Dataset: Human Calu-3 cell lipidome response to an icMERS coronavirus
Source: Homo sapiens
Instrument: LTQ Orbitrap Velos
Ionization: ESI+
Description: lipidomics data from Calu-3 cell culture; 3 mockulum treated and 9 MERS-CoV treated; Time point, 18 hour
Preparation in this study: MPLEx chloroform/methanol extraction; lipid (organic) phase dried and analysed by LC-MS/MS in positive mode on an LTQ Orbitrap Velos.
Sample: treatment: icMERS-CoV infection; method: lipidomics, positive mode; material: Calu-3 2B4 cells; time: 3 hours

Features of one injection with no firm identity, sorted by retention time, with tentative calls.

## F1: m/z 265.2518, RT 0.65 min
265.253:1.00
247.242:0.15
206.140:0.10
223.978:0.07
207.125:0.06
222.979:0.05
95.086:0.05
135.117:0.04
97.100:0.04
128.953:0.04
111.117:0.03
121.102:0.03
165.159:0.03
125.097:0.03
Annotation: Tentatively the lipid FA 18:1 (C18H34O2, [M+H-H2O]+).

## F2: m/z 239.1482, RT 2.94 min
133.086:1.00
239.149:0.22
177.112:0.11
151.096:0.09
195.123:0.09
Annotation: [M+H]+ of C10H22O6; best candidate, uncertain: pentaethylene glycol, OCCOCCOCCOCCOCCO. Likely class: Organooxygen compounds. Estimated probability 0.68.
Chance of each structure for C10H22O6 [M+H]+: pentaethylene glycol, OCCOCCOCCOCCOCCO (0.68); something else (0.32)
Peaks: 239.149 precursor; 195.123 C8H19O5+ loss of C2H4O; 177.112 C8H17O4+ loss of C2H6O2; 151.096 C6H15O4+ loss of C4H8O2; 133.086 C6H13O3+

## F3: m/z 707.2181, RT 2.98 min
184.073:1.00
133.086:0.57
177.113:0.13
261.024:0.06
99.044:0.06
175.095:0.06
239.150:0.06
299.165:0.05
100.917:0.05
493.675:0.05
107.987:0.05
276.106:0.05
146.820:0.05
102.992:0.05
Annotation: Low-mass fragments fit 133.086 C6H13O3+, 99.044 C5H7O2+. Formula: undetermined. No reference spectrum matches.

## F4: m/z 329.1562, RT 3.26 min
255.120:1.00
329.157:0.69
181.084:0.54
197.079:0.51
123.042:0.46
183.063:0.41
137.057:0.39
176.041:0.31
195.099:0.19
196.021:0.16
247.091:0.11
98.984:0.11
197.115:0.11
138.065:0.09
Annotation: Losses from the precursor: C5H8O4 to 197.115. Tentative formulas, best first: C14H26NaO7+ (75% of fragment height). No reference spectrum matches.

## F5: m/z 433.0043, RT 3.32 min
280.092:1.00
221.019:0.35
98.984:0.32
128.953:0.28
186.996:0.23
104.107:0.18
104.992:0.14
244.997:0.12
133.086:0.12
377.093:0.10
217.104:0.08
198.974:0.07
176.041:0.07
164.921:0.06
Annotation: Probably not a sample metabolite as such: salt cluster ion, C10H15O10Na6+. A better scan would help confirm this. Estimated probability 0.85.

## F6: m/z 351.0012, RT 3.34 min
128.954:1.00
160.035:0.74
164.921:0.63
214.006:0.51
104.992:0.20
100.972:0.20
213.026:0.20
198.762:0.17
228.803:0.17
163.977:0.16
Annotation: Probably not a sample metabolite as such: salt cluster ion, C8H12O8Na5+. A better scan would help confirm this. Estimated probability 0.72.

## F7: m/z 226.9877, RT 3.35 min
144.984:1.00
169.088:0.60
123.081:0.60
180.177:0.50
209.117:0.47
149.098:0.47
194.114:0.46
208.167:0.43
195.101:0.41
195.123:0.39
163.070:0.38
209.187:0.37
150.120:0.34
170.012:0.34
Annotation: Probably not a sample metabolite as such: salt cluster ion, C4H7O5Na4+. A better scan would help confirm this. Estimated probability 0.95.

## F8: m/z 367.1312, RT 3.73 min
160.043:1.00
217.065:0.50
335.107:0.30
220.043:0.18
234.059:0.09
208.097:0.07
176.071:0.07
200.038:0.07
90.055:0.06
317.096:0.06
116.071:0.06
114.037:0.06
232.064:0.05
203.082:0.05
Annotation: [M+H]+ of C17H22N2O5S, probably COC(=O)C(NC(=O)Cc1ccccc1)C1NC(C(=O)O)C(C)(C)S1. Likely class: Carboxylic acids and derivatives. Estimated probability 0.72.
Chance of each structure for C17H22N2O5S [M+H]+: COC(=O)C(NC(=O)Cc1ccccc1)C1NC(C(=O)O)C(C)(C)S1 (0.72); something else (0.28)
Peaks: 335.107 C16H19N2O4S+ loss of CH4O; 317.096 C16H17N2O3S+ loss of CH6O2; 234.059 C12H12NO2S+; 232.064 C9H14NO4S+; 220.043 C11H10NO2S+; 208.097 C11H14NO3+; 203.082 C11H11N2O2+; 200.038 C8H10NO3S+; 176.071 C10H10NO2+; 160.043 C6H10NO2S+; 116.071 C5H10NO2+; 114.037 C5H8NS+; 90.055 C3H8NO2+

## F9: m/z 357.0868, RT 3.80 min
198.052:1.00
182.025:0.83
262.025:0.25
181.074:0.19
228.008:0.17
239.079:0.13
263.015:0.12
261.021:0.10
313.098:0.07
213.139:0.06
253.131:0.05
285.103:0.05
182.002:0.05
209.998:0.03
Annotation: Likely Penicillin G, CC1(C)SC2C(NC(=O)Cc3ccccc3)C(=O)N2C1C(=O)O or a close isomer (C16H18N2O4S, [M+Na]+). Likely class: Peptidomimetics. Estimated probability 0.88.
Chance of each structure for C16H18N2O4S [M+Na]+: Penicillin G, CC1(C)SC2C(NC(=O)Cc3ccccc3)C(=O)N2C1C(=O)O (0.88); something else (0.12)
Peaks: 313.098 C15H18N2NaO2S+ loss of CO2; 285.103 C14H18N2NaOS+ loss of C2O3; 261.021 C13H9O4S+ loss of C3H9N2Na; 253.131 C14H18N2NaO+; 239.079 C12H12N2NaO2+; 213.139 C14H17N2+; 198.052 C10H9NNaO2+; 181.074 C10H10N2Na+

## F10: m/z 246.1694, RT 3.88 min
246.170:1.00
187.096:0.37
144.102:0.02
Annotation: Tentative composition C12H24NO4+. A better scan would help confirm this. Estimated probability 0.69.
Peaks: 246.170 precursor; 187.096 C9H15O4+ loss of C3H9N; 144.102 C7H14NO2+

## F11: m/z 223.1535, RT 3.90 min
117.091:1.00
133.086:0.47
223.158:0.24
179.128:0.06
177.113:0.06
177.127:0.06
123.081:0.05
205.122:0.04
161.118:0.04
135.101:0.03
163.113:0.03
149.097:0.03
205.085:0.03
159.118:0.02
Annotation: [M+H]+ of C10H22O5; best candidate, uncertain: 3,6,9,12-Tetraoxatetradecan-1-ol, CCOCCOCCOCCOCCO. Likely class: Organooxygen compounds. Estimated probability 0.68.
Chance of each structure for C10H22O5 [M+H]+: 3,6,9,12-Tetraoxatetradecan-1-ol, CCOCCOCCOCCOCCO (0.68); something else (0.32)
Peaks: 179.128 C8H19O4+ loss of C2H4O; 177.113 C8H17O4+ loss of C2H6O; 133.086 C6H13O3+ loss of C4H10O2; 123.081 C8H11O+; 117.091 C6H13O2+

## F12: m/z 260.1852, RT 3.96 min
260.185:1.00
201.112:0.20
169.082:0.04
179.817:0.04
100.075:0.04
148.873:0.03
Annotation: Tentative composition C13H26NO4+. Estimated probability 0.74.
Peaks: 260.185 precursor; 201.112 C10H17O4+ loss of C3H9N; 100.075 C5H10NO+

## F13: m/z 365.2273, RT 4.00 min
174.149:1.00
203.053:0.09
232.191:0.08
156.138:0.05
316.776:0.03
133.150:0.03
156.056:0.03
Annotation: Tentative formulas, best first: C16H33N2O7+ (72% of fragment height). Under C16H33N2O7+: peaks explained: 232.191 C12H26NO3+, 174.149 C9H20NO2+, 156.138 C9H18NO+. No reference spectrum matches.

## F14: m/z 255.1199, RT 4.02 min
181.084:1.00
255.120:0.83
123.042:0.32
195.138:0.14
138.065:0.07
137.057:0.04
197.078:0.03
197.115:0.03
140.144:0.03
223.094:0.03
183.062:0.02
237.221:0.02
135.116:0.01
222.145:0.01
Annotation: Tentative composition C11H20NaO5+. Estimated probability 0.65.
Peaks: 255.120 precursor; 181.084 C8H14NaO3+ loss of C3H6O2; 137.057 C6H10NaO2+; 123.042 C5H8NaO2+

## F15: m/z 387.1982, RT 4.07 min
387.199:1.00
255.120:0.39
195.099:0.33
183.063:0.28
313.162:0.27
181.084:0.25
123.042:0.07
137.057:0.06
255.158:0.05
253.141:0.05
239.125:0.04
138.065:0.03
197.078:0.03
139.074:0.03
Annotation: Likely formula C17H32O8 ([M+Na]+, ion C17H32NaO8+). Estimated probability 0.86.
Peaks: 387.199 precursor; 313.162 C14H26NaO6+ loss of C3H6O2; 255.158 C12H24NaO4+; 255.120 C11H20NaO5+; 253.141 C12H22NaO4+; 239.125 C11H20NaO4+; 197.078 C8H14NaO4+; 195.099 C9H16NaO3+; 183.063 C7H12NaO4+; 181.084 C8H14NaO3+; 139.074 C6H12NaO2+; 137.057 C6H10NaO2+; 123.042 C5H8NaO2+
